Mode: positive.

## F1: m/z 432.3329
LARGE [15-100%]: m/z 264.269 [C18H34N+ loss of C5H12O6]; 306.279 [C20H36NO+ loss of C3H10O5]; 366.301 [C22H40NO3+ loss of CH6O3]; 378.301 [C23H40NO3+ loss of 3 H2O]; 396.311 [C23H42NO4+ loss of 2 H2O]; 414.322 [C23H44NO5+ loss of H2O]
SMALL [0-15%]: m/z 88.113 [C5H14N+]; 94.066 [C6H8N+]; 119.086 [C9H11+]; 132.066 [C5H10NO3+]; 262.253; 276.269; 278.284 [C19H36N+ loss of C4H10O6]; 282.279 [C18H36NO+ loss of C5H10O5]; 336.290 [C21H38NO2+ loss of C2H8O4]; 348.290 [C22H38NO2+ loss of CH8O4]; 360.290 [C23H38NO2+ loss of H8O4]; 384.311 [C22H42NO4+ loss of CH4O2]
Annotation: Likely formula C23H45NO6 ([M+H]+, ion C23H46NO6+). (p = 0.78). tR 8.5 min.

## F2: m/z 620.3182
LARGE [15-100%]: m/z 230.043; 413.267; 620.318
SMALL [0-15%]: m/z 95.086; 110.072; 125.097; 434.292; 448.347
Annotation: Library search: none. Candidate ion formulas, none certain: C31H46N3O10+, score 0.11. tR 8.5 min.

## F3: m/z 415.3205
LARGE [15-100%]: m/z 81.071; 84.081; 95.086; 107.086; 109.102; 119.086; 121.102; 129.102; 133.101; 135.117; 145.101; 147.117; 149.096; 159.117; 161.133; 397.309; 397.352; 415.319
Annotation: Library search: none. No confident formula. Neutral losses: H2O to 397.309. Low-mass fragments fit 161.133 C12H17+, 159.117 C12H15+, 149.096 C10H13O+, 147.117 C11H15+, 145.101 C11H13+, 135.117 C10H15+, 133.101 C10H13+, 129.102 C6H13N2O+, 121.102 C9H13+, 119.086 C9H11+, 109.102 C8H13+, 107.086 C8H11+, 95.086 C7H11+, 84.081 C5H10N+, 81.071 C6H9+. Commonly read as 84.081 (lysine or pipecolate immonium), though other structures fit. tR 8.5 min.

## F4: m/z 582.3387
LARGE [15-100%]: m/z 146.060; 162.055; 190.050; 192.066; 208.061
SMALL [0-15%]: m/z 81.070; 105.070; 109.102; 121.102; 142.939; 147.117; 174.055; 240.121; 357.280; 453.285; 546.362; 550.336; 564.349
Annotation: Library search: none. Candidate ion formulas, none certain: C29H48N3O9+, score 0.26. Low-mass fragments fit 81.070 C6H9+. tR 8.5 min.

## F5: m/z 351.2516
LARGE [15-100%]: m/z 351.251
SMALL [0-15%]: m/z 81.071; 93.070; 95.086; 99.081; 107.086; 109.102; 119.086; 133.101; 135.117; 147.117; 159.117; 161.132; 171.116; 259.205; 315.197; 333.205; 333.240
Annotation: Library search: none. No confident formula. Low-mass fragments fit 161.132 C12H17+, 159.117 C12H15+, 147.117 C11H15+, 135.117 C10H15+, 133.101 C10H13+, 119.086 C9H11+, 109.102 C8H13+, 107.086 C8H11+, 99.081 C6H11O+, 95.086 C7H11+, 93.070 C7H9+, 81.071 C6H9+. tR 8.6 min.

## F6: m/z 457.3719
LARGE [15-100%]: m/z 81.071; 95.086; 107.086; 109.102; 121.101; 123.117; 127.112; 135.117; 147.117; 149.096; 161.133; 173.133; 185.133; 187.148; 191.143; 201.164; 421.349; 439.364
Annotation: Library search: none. No confident formula. Low-mass fragments fit 173.133 C13H17+, 161.133 C12H17+, 149.096 C10H13O+, 147.117 C11H15+, 135.117 C10H15+, 127.112 C8H15O+, 123.117 C9H15+, 121.101 C9H13+, 109.102 C8H13+, 107.086 C8H11+, 95.086 C7H11+, 81.071 C6H9+. tR 8.6 min.

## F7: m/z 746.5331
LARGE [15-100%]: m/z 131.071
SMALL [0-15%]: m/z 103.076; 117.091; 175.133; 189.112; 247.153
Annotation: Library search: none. Candidate ion formulas, none certain: C40H77NO9P+, score 0.80. The first would be C40H76NO9P as [M+H]+. Under C40H77NO9P+: main product ions: 189.112 C9H17O4+, 175.133 C9H19O3+, 131.071 C6H11O3+, 117.091 C6H13O2+, 103.076 C5H11O2+. tR 8.6 min.

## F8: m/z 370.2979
LARGE [15-100%]: m/z 81.071 [C6H9+]; 82.066 [C5H8N+]; 95.086 [C7H11+]; 322.274 [C20H36NO2+ loss of CH4O2]; 334.275 [C21H36NO2+ loss of 2 H2O]; 352.285 [C21H38NO3+ loss of H2O]
SMALL [0-15%]: m/z 93.071 [C7H9+]; 102.055 [C4H8NO2+]; 107.086 [C8H11+]; 108.081 [C7H10N+]; 109.102 [C8H13+]; 121.102 [C9H13+]; 128.071 [C6H10NO2+]; 135.117 [C10H15+]; 166.086 [C9H12NO2+]; 276.269 [C19H34N+ loss of C2H6O4]; 288.268 [C20H34N+ loss of CH6O4]; 306.279 [C20H36NO+ loss of CH2O2 + H2O]
Annotation: Ion formula probably C21H40NO4+. (p = 0.79). tR 8.6 min.

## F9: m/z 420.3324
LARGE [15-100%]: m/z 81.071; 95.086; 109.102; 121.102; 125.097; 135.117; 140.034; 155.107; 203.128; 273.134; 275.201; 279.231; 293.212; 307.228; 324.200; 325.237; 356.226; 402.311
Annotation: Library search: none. No confident formula. Low-mass fragments fit 140.034 C6H6NO3+, 135.117 C10H15+, 125.097 C8H13O+, 121.102 C9H13+, 109.102 C8H13+, 95.086 C7H11+, 81.071 C6H9+. tR 8.6 min.

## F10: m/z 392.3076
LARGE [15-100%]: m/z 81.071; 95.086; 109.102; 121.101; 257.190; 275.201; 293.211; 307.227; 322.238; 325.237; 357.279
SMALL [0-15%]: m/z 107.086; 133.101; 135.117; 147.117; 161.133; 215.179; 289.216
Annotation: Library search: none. No confident formula. Low-mass fragments fit 161.133 C12H17+, 147.117 C11H15+, 135.117 C10H15+, 133.101 C10H13+, 121.101 C9H13+, 109.102 C8H13+, 107.086 C8H11+, 95.086 C7H11+, 81.071 C6H9+. tR 8.6 min.

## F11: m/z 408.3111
LARGE [15-100%]: m/z 337.253 [C24H33O+ loss of H9NO3]; 355.263 [C24H35O2+ loss of 2 H2O + NH3]; 373.274 [C24H37O3+ loss of H2O + NH3]
SMALL [0-15%]: m/z 107.086; 121.101; 135.117; 147.117; 159.117; 199.148; 211.148; 213.164 [C16H21+ loss of C8H21NO4]; 227.179; 229.159; 241.159; 285.221; 313.216; 319.242 [C24H31+ loss of H11NO4]; 408.311 [C24H42NO4+ (precursor)]
Annotation: [M+NH4]+ of C24H38O4; probably 7alpha-hydroxy-3-oxo-5beta-cholan-24-oate, CC(CCC(=O)O)C1CCC2C3C(O)CC4CC(=O)CCC4(C)C3CCC12C or a near isomer. Likely class: Steroids and steroid derivatives. (p = 0.82). tR 8.7 min.
Candidates for C24H38O4 [M+NH4]+, with the chance of each: 12alpha-hydroxy-3-oxo-5beta-cholan-24-oate, CC(CCC(=O)O)C1CCC2C3CCC4CC(=O)CCC4(C)C3CC(O)C12C 28%; 7alpha-hydroxy-3-oxo-5beta-cholan-24-oate, CC(CCC(=O)O)C1CCC2C3C(O)CC4CC(=O)CCC4(C)C3CCC12C 21%; CC(CCC(=O)O)C1CCC2C3CC(=O)C4CC(O)CCC4(C)C3CCC12C 3%; other 48%

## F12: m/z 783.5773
LARGE [15-100%]: m/z 355.263 [C24H35O2+]; 357.279 [C24H37O2+]
SMALL [0-15%]: m/z 135.117 [C10H15+]; 147.117 [C11H15+]; 149.133; 161.133 [C12H17+]; 175.148; 195.138 [C12H19O2+]; 215.179 [C16H23+]; 221.154 [C14H21O2+]; 243.211; 247.169 [C16H23O2+]; 261.185; 321.257 [C24H33+]; 337.253 [C24H33O+]; 339.268 [C24H35O+]; 356.267; 373.274 [C24H37O3+]
Annotation: [M+H]+ of C48H78O8; a weak lead is CC(CCC(=O)O)C1CCC2C3C(O)CC4CC(OC(=O)CCC(C)C5CCC6C7C(O)CC8CC(O)CCC8(C)C7CC(O)C56C)CCC4(C)C3CCC12C or something close to it. (p = 0.51). tR 8.7 min.
Candidates for C48H78O8 [M+H]+, with the chance of each: CC(CCC(=O)O)C1CCC2C3C(O)CC4CC(OC(=O)CCC(C)C5CCC6C7C(O)CC8CC(O)CCC8(C)C7CC(O)C56C)CCC4(C)C3CCC12C 21%; CC(CCC(=O)OC1CCC2(C)C(C1)CC(O)C1C2CC(O)C2(C)C(C(C)CCC(=O)O)CCC12)C1CCC2C3CCC4CC(O)CCC4(C)C3CC(O)C12C 10%; CC(CCC(=O)OC1CCC2(C)C(C1)CC(O)C1C2CC(O)C2(C)C(C(C)CCC(=O)O)CCC12)C1CCC2C3C(O)CC4CC(O)CCC4(C)C3CCC12C 7%; other 62%

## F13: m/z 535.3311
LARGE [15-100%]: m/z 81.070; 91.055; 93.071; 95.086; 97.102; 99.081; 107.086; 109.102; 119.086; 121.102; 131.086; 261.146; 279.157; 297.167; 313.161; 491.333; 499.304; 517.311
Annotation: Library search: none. No confident formula. Low-mass fragments fit 131.086 C10H11+, 121.102 C9H13+, 119.086 C9H11+, 109.102 C8H13+, 107.086 C8H11+, 99.081 C6H11O+, 97.102 C7H13+, 95.086 C7H11+, 93.071 C7H9+, 91.055 C7H7+, 81.070 C6H9+. Commonly read as 91.055 (benzyl or tropylium), though other structures fit. tR 8.7 min.

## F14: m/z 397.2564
LARGE [15-100%]: m/z 397.258 [C20H38NaO6+ (precursor)]
SMALL [0-15%]: m/z 81.071 [C6H9+]; 93.071 [C7H9+]; 95.086 [C7H11+]; 99.081 [C6H11O+]; 105.070 [C8H9+]; 107.086 [C8H11+]; 109.101 [C8H13+]; 121.101 [C9H13+]; 133.102 [C10H13+]; 145.101 [C11H13+]; 159.117 [C12H15+]; 161.133 [C12H17+]; 213.164 [C16H21+ loss of C4H17NaO6]; 315.231; 333.240 [C19H34NaO3+ loss of CH2O2 + H2O]; 338.255; 379.313
Annotation: Ion formula probably C20H38NaO6+. This ion alone may not settle the call. (p = 0.51). tR 8.7 min.

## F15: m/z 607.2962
LARGE [15-100%]: m/z 176.993 [C3H7NaO5P+]; 195.003; 269.040; 435.284; 453.294 [C22H42N2NaO6+ loss of C3H7O5P]; 515.275; 607.295 [C25H49N2NaO11P+ (precursor)]
SMALL [0-15%]: m/z 110.022 [C3H5NNaO2+]; 128.032 [C3H7NNaO3+]; 209.053; 251.029; 282.035; 348.251; 366.262 [C19H37NNaO4+]; 389.279; 391.293 [C21H40N2NaO3+]; 407.288; 417.274
Annotation: Ion formula probably C25H49N2NaO11P+. (p = 0.70). tR 8.7 min.

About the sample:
Source: Mus musculus
Mass spectrometer: Q Exactive
Study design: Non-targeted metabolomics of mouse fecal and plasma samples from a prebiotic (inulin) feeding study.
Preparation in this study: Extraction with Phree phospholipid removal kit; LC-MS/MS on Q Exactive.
Material: feces
Extract: Phree phospholipid removal kit
Treatment: inulin prebiotic
Dataset: Plasma and Fecal Samples
Repository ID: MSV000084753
